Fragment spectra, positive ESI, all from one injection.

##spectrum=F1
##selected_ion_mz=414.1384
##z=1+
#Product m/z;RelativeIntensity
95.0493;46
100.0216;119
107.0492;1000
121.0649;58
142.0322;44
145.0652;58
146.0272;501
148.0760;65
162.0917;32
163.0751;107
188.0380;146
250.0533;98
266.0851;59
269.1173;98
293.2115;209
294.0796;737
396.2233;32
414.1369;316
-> Small ions: 121.0649 C8H9O+, 107.0492 C7H7O+. Candidate ion formulas, none certain: C22H24NO5S+ 0.20. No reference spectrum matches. Retention 9.4 min.

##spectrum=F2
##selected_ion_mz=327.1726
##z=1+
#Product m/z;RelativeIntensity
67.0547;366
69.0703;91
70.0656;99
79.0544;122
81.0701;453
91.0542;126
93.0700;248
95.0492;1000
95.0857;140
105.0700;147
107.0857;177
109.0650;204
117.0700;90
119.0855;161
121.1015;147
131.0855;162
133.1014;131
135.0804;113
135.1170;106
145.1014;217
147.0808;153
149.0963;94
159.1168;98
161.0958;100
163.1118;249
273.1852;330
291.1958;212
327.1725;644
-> Candidate ion formulas, none certain: C17H28O4P+ 0.55; C18H28ClO3+ 0.09. If right, neutral C17H27O4P, [M+H]+. If C17H28O4P+: peaks explained: 163.1118 C11H15O+, 161.0958 C11H13O+, 159.1168 C12H15+, 149.0963 C10H13O+, 147.0808 C10H11O+, 145.1014 C11H13+, 135.1170 C10H15+, 135.0804 C9H11O+, 133.1014 C10H13+, 131.0855 C10H11+, 121.1015 C9H13+, 119.0855 C9H11+, 117.0700 C9H9+, 109.0650 C7H9O+, 107.0857 C8H11+, 105.0700 C8H9+, 95.0857 C7H11+, 95.0492 C6H7O+, 93.0700 C7H9+, 91.0542 C7H7+, 81.0701 C6H9+, 79.0544 C6H7+, 69.0703 C5H9+, 67.0547 C5H7+. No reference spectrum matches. Retention 9.5 min.

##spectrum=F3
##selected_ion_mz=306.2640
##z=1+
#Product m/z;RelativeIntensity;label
55.0549;107;C4H7+
57.0704;96;C4H9+
67.0546;115;C5H7+
69.0703;370;C5H9+
81.0702;302;C6H9+
83.0858;383;C6H11+
95.0857;322;C7H11+
97.1013;529;C7H13+
107.0857;102;C8H11+
109.1012;162;C8H13+
111.1169;286;C8H15+
119.0859;88;C9H11+
121.1013;333;C9H13+
123.1168;120;C9H15+
125.1326;99;C9H17+
133.1013;161;C10H13+
135.1170;322;C10H15+
139.1122;124;C9H15O+
147.1171;178;C11H15+
151.1122;111;C10H15O+
161.1328;171;C12H17+
165.1277;113;C11H17O+
179.1438;106;
193.1953;92;C14H25+
217.1955;680;C16H25+ (H11NO4 lost)
235.2059;624;C16H27O+ (H9NO3 lost)
253.2167;1000;C16H29O2+ (2 H2O + NH3 lost)
271.2271;249;C16H31O3+ (H2O + NH3 lost)
-> Tentatively 8,16-dihydroxyhexadecanoic acid, O=C(O)CCCCCCC(O)CCCCCCCCO or a related isomer (C16H32O4, [M+NH4]+). Likely class: Fatty Acyls. Confidence 0.51. Retention 9.5 min.

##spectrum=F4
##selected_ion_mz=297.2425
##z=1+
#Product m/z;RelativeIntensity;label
55.0548;124;C4H7+
67.0547;620;C5H7+
69.0703;272;C5H9+
71.0859;121;C5H11+
81.0701;1000;C6H9+
83.0859;200;C6H11+
85.1014;172;C6H13+
93.0699;273;C7H9+
95.0857;792;C7H11+
97.1014;177;C7H13+
105.0699;116;C8H9+
107.0856;338;C8H11+
109.1014;450;C8H13+
113.0961;173;C7H13O+
119.0858;124;C9H11+
121.1013;418;C9H13+
123.1170;332;C9H15+
133.1015;201;C10H13+
135.1169;181;C10H15+
137.1329;110;C10H17+
145.1010;239;C11H13+
147.1172;149;C11H15+
149.0961;113;C10H13O+
149.1325;194;C11H17+
173.1328;109;
261.2218;315;C18H29O+ (2 H2O lost)
279.2322;956;C18H31O2+ (H2O lost)
297.2420;137;C18H33O3+ (precursor)
-> A weak lead: FA 18:1;O2, C18H34O4, [M+H-H2O]+. Confidence 0.54. Retention 9.5 min.

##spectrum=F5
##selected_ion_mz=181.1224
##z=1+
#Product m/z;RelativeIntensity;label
57.0704;6;
59.0497;10;C3H7O+
79.0546;8;C6H7+
81.0702;21;C6H9+
93.0700;29;C7H9+ (C4H8O2 lost)
95.0857;54;C7H11+ (C4H6O2 lost)
98.9755;76;
107.0856;92;C8H11+ (C3H6O2 lost)
109.1012;7;
116.9727;19;
116.9860;78;
119.0857;9;C9H11+ (C2H6O2 lost)
121.0648;7;
121.1013;58;C9H13+ (C2H4O2 lost)
123.0805;37;C8H11O+ (C3H6O lost)
125.0597;18;C7H9O2+ (C4H8 lost)
134.9965;49;
135.1169;187;C10H15+ (CH2O2 lost)
137.1325;7;
139.0755;30;C8H11O2+ (C3H6 lost)
139.9885;9;
145.1014;47;C11H13+ (2 H2O lost)
153.1274;11;C10H17O+ (CO lost)
158.0128;8;
163.1119;149;C11H15O+ (H2O lost)
181.1224;1000;C11H17O2+ (precursor)
-> [M+H]+ of C11H16O2, probably Dihydroactinidiolide, CC1(C)CCCC2(C)OC(=O)C=C12. Likely class: Benzofurans. Confidence 0.81. Retention 9.5 min.
Candidates for C11H16O2 [M+H]+, with the chance of each: Dihydroactinidiolide, CC1(C)CCCC2(C)OC(=O)C=C12, p=81%; none of these, p=19%

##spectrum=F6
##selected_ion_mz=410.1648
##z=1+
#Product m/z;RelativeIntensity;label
77.0601;130;C3H9O2+
89.0599;1000;C4H9O2+
89.9918;30;
105.0548;754;C4H9O3+
131.0706;206;C6H11O3+
145.0496;702;C6H9O4+
149.0809;66;C6H13O4+
177.0759;372;C7H13O5+
203.0923;91;C9H15O5+
217.0712;565;C9H13O6+
249.0975;209;C10H17O7+
321.1185;66;C13H21O9+ (C3H7NO2 lost)
-> Ion C16H28NO11+, likely [M+NH4]+ of C16H24O11; structure open. Likely class: Carboxylic acids and derivatives. Confidence 0.82. Retention 9.5 min.
Candidates for C16H24O11 [M+NH4]+, with the chance of each: COC(=O)C(C)OC(=O)C(C)OC(=O)C(C)OC(=O)C(C)OC(=O)C(C)O (in silico), p=10%; CC(C=O)OC(=O)C(C)OC(=O)OCCCOC(=O)C(C)OC(=O)C(C)O, p=3%; none of these, p=87%

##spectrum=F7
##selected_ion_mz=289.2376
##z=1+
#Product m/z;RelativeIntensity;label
55.0548;334;C4H7+
57.0704;243;C4H9+
67.0546;289;C5H7+
69.0703;877;C5H9+
81.0701;729;C6H9+
83.0857;785;C6H11+
93.0700;254;C7H9+
95.0856;795;C7H11+
97.1013;988;C7H13+
107.0856;284;C8H11+
109.1013;418;C8H13+
111.1169;471;C8H15+
119.0856;274;C9H11+
121.1013;706;C9H13+
123.1169;262;C9H15+
133.1013;405;C10H13+
135.1169;728;C10H15+
137.1326;203;C10H17+
139.1118;200;C9H15O+
147.1170;395;C11H15+
151.1119;172;C10H15O+
151.1482;165;C11H19+
161.1326;398;
165.1276;216;
179.1430;168;
217.1954;1000;C16H25+ (H8O4 lost)
235.2059;928;C16H27O+ (3 H2O lost)
253.2164;892;C16H29O2+ (2 H2O lost)
-> Ion C16H33O4+, likely [M+H]+ of C16H32O4; structure open. Confidence 1.00. Retention 9.5 min.
Candidates for C16H32O4 [M+H]+, with the chance of each: 10,16-dihydroxyhexadecanoic acid, O=C(O)CCCCCCCCC(O)CCCCCCO, p=13%; 9,16-dihydroxy-palmitic acid, O=C(O)CCCCCCCC(O)CCCCCCCO, p=5%; 11,16-dihydroxyhexadecanoic acid, O=C(O)CCCCCCCCCC(O)CCCCCO, p=3%; none of these, p=79%

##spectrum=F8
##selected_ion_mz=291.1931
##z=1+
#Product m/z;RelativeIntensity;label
67.0546;172;C5H7+
69.0339;307;C4H5O+
69.0703;174;C5H9+
79.0545;127;C6H7+
81.0702;230;C6H9+
83.0856;137;C6H11+
91.0543;129;C7H7+
93.0699;151;C7H9+
95.0856;255;C7H11+
97.0285;255;C5H5O2+
105.0700;127;C8H9+
107.0854;120;C8H11+
115.0391;947;C5H7O3+
119.0853;209;C9H11+
131.0859;199;C10H11+
133.1011;155;C10H13+
135.0807;158;C9H11O+
143.0340;733;
145.1012;177;C11H13+
149.0965;154;C10H13O+
161.0446;1000;
161.0964;172;C11H13O+
171.1019;221;C9H15O3+
227.0968;145;
245.1907;139;C17H25O+ (CH2O2 lost)
255.1748;122;C18H23O+ (2 H2O lost)
273.1855;749;C18H25O2+ (H2O lost)
291.1951;688;C18H27O3+ (precursor)
-> Ion formula probably C18H27O3+. Confidence 0.80. Retention 9.5 min.

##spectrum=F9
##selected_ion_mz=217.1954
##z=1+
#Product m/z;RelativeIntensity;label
57.0704;136;C4H9+
67.0546;72;C5H7+
69.0339;179;
69.0702;81;C5H9+
79.0545;60;C6H7+
81.0700;124;C6H9+
83.0493;259;
91.0545;84;C7H7+
93.0701;133;C7H9+
95.0856;160;C7H11+
97.0285;211;
105.0702;90;C8H9+
107.0856;140;C8H11+
109.1014;92;C8H13+
115.0391;354;
119.0857;297;C9H11+ (C7H14 lost)
121.1013;240;C9H13+ (C7H12 lost)
123.1170;53;C9H15+ (C7H10 lost)
131.0858;58;C10H11+ (C6H14 lost)
133.1012;255;C10H13+ (C6H12 lost)
135.1170;250;C10H15+ (C6H10 lost)
143.0342;137;
147.1169;217;C11H15+ (C5H10 lost)
149.1326;54;C11H17+ (C5H8 lost)
161.0447;140;
161.1327;214;C12H17+ (C4H8 lost)
175.1480;102;C13H19+ (C3H6 lost)
217.1954;1000;C16H25+ (precursor)
-> Ion formula probably C16H25+. This scan alone may not settle the call. Confidence 0.89. Retention 9.5 min.

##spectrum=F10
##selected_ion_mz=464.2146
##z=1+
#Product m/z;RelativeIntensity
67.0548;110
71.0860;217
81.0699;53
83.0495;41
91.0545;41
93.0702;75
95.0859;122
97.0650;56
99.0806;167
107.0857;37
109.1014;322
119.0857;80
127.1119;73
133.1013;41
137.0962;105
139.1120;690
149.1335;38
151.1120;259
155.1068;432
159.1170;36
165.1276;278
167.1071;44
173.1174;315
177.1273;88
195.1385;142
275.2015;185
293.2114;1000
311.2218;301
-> Small ions: 173.1174 C9H17O3+, 165.1276 C11H17O+, 155.1068 C9H15O2+, 151.1120 C10H15O+, 139.1120 C9H15O+, 137.0962 C9H13O+, 127.1119 C8H15O+, 119.0857 C9H11+, 109.1014 C8H13+, 99.0806 C6H11O+, 97.0650 C6H9O+, 95.0859 C7H11+, 93.0702 C7H9+, 81.0699 C6H9+, 71.0860 C5H11+, 67.0548 C5H7+. Candidate ion formulas, none certain: C20H34NO11+ 0.30. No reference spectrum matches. Retention 9.6 min.

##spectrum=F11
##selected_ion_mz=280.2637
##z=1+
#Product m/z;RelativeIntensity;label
53.0253;17;
55.0549;25;C4H7+
56.0499;21;C3H6N+
57.9031;18;
67.0546;90;C5H7+
69.0703;47;C5H9+
70.0654;30;C4H8N+
71.0859;19;C5H11+
79.0544;27;C6H7+
81.0700;101;C6H9+
82.0655;43;C5H8N+
82.0733;33;
83.0857;56;C6H11+
91.0543;40;C7H7+
93.0698;33;C7H9+
95.0860;106;C7H11+
109.1012;55;C8H13+
121.1010;40;C9H13+
135.1165;30;C10H15+
250.2530;94;C17H32N+ (CH2O lost)
262.2532;48;C18H32N+ (H2O lost)
280.2638;1000;C18H34NO+ (precursor)
-> A weak lead: SPB 18:2;O2, C18H35NO2, [M+H-H2O]+. Confidence 0.65. Retention 9.6 min.

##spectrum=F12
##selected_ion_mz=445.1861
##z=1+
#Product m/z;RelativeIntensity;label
69.0339;156;C4H5O+
83.0494;35;
85.0286;36;
107.0857;43;C8H11+
111.0442;35;
119.0857;1000;C9H11+
129.0547;38;
133.0649;77;C9H9O+
135.0806;62;C9H11O+
147.0652;86;C6H11O4+
149.0600;132;C9H9O2+
165.0549;44;C9H9O3+
-> Ion C24H29O8+, likely [M+H]+ of C24H28O8; structure open. Confidence 0.75. Retention 9.7 min.

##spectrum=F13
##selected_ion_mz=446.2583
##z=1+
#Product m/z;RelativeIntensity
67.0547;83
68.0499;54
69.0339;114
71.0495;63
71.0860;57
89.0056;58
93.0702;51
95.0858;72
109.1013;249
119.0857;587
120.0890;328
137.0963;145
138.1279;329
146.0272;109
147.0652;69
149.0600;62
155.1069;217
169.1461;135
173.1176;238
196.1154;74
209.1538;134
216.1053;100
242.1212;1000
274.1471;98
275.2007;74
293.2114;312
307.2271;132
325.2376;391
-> Small ions: 173.1176 C9H17O3+, 155.1069 C9H15O2+, 138.1279 C9H16N+, 137.0963 C9H13O+, 119.0857 C9H11+, 109.1013 C8H13+, 95.0858 C7H11+, 93.0702 C7H9+, 71.0860 C5H11+, 71.0495 C4H7O+, 69.0339 C4H5O+, 68.0499 C4H6N+, 67.0547 C5H7+. Candidate ion formulas, none certain: C22H40NO6S+ 0.29. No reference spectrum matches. Retention 9.7 min.

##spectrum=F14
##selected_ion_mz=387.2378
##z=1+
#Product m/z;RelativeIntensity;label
69.0703;31;
81.0701;78;C6H9+
95.0857;50;C7H11+
107.0859;33;
109.0648;34;
111.0442;137;C6H7O2+
121.1012;32;
125.0597;50;C7H9O2+
133.1012;35;
135.1167;54;C10H15+
137.0598;1000;C8H9O2+
147.1171;58;C11H15+
149.0964;56;C10H13O+
151.0761;31;
161.0963;83;C11H13O+
161.1332;37;
163.1124;35;
165.0918;33;
175.1119;37;
203.1800;108;C15H23+
213.1638;48;
231.1747;165;
249.1852;171;C16H25O2+
277.1802;833;C17H25O3+
295.1907;228;C17H27O4+ (C3H8O3 lost)
351.2169;404;C20H31O5+ (2 H2O lost)
-> Ion C20H35O7+, likely [M+H]+ of C20H34O7; structure open. Confidence 0.74. Retention 9.7 min.
Candidates for C20H34O7 [M+H]+, with the chance of each: CC1=C(C)C(O)(CCCCCCCCCCC(=O)OCC(O)CO)OC1=O (in silico), p=15%; none of these, p=85%

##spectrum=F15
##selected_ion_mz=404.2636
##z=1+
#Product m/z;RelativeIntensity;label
69.0703;35;
74.0969;53;
81.0700;49;C6H9+
95.0856;66;C7H11+
109.1016;39;
111.0443;124;C6H7O2+
119.0859;36;
121.1015;54;C9H13+
137.0599;807;C8H9O2+
137.0965;103;C9H13O+
147.1171;40;C11H15+
149.0966;38;
155.1065;164;C9H15O2+
161.0965;55;C11H13O+
163.1121;42;C11H15O+
173.1178;40;C9H17O3+
175.1120;50;C12H15O+
179.1068;66;C11H15O2+
203.1798;133;C15H23+
213.1635;44;C16H21+
221.1906;50;C15H25O+
231.1746;160;
249.1853;178;
277.1801;1000;C17H25O3+
277.2109;40;
295.1910;244;C17H27O4+
351.2170;780;C20H31O5+ (2 H2O + NH3 lost)
369.2270;44;C20H33O6+ (H2O + NH3 lost)
-> Ion formula probably C20H38NO7+. This spectrum alone may not be enough to confirm it. Confidence 0.61. Retention 9.7 min.

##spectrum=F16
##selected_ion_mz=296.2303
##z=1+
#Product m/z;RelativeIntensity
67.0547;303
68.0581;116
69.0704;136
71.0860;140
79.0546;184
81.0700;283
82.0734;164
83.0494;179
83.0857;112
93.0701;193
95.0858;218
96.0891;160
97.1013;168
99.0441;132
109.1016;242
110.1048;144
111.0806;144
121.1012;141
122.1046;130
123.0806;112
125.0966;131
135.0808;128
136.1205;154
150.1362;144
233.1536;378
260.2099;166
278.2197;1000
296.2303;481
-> Ion formula C18H31O3+; adduct and structure open. What was isolated is the M+1 isotope of that ion. Confidence 0.97. Retention 9.9 min.

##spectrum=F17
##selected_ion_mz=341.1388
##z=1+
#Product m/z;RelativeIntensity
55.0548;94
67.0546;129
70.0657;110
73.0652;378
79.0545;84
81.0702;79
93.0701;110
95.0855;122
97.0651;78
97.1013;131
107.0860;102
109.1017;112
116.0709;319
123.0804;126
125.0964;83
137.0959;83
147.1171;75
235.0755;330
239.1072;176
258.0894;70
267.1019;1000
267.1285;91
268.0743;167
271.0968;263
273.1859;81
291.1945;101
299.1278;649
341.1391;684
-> Losses from the precursor: C2H2O to 299.1278. Small ions: 147.1171 C11H15+, 137.0959 C9H13O+, 125.0964 C8H13O+, 123.0804 C8H11O+, 116.0709 C5H10NO2+, 109.1017 C8H13+, 107.0860 C8H11+, 97.1013 C7H13+, 97.0651 C6H9O+, 95.0855 C7H11+, 93.0701 C7H9+, 81.0702 C6H9+, 79.0545 C6H7+, 73.0652 C4H9O+, 70.0657 C4H8N+, 67.0546 C5H7+, 55.0548 C4H7+. No formula scored well. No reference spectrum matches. Retention 10.0 min.

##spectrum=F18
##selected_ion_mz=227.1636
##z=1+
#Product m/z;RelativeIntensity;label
67.0546;188;C5H7+
69.0702;36;
71.0495;1000;C4H7O+
79.0545;49;C6H7+
81.0701;283;C6H9+
86.0966;47;
91.0542;39;
93.0700;140;C7H9+
95.0857;184;C7H11+
107.0856;57;C8H11+
111.0806;31;
117.0700;52;C9H9+
121.1014;47;C9H13+
131.0853;49;C10H11+ (C3H12O3 lost)
133.1012;68;C10H13+ (C3H10O3 lost)
135.1169;162;C10H15+ (C3H8O3 lost)
149.1327;93;C11H17+ (C2H6O3 lost)
159.1171;121;C12H15+ (CH8O3 lost)
163.0182;172;
177.1278;50;C12H17O+ (CH6O2 lost)
181.0287;63;
186.0345;47;
195.1387;31;
209.1534;60;C13H21O2+ (H2O lost)
-> A weak lead: FA 12:2;O methyl ester, C13H22O3, [M+H]+. Confidence 0.59. Retention 10.1 min.

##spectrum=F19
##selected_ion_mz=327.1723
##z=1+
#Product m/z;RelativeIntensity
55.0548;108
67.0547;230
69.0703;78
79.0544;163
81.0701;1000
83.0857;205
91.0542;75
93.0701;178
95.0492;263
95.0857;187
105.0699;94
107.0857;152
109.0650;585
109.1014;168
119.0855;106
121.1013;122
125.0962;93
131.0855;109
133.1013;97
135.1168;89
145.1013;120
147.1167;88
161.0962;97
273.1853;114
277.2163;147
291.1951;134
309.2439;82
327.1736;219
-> Candidate ion formulas, none certain: C17H28O4P+ 0.51. If right, neutral C17H27O4P, [M+H]+. If C17H28O4P+: main product ions: 161.0962 C11H13O+, 147.1167 C11H15+, 145.1013 C11H13+, 135.1168 C10H15+, 133.1013 C10H13+, 131.0855 C10H11+, 125.0962 C8H13O+, 121.1013 C9H13+, 119.0855 C9H11+, 109.1014 C8H13+, 109.0650 C7H9O+, 107.0857 C8H11+, 105.0699 C8H9+, 95.0857 C7H11+, 95.0492 C6H7O+, 93.0701 C7H9+, 91.0542 C7H7+, 83.0857 C6H11+, 81.0701 C6H9+, 79.0544 C6H7+, 69.0703 C5H9+, 67.0547 C5H7+, 55.0548 C4H7+. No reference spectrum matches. Retention 10.1 min.

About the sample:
Source given for the study: 818|Bacteroides thetaiotaomicron
Instrument: Q Exactive
Preparation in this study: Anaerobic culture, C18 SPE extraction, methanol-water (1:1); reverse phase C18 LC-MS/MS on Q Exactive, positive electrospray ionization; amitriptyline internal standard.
Extract: C18 SPE, methanol-water (1:1)
Time: 72 h
Method: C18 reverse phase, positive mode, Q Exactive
Medium: PSB
Treatment: Pickles extract
Dataset: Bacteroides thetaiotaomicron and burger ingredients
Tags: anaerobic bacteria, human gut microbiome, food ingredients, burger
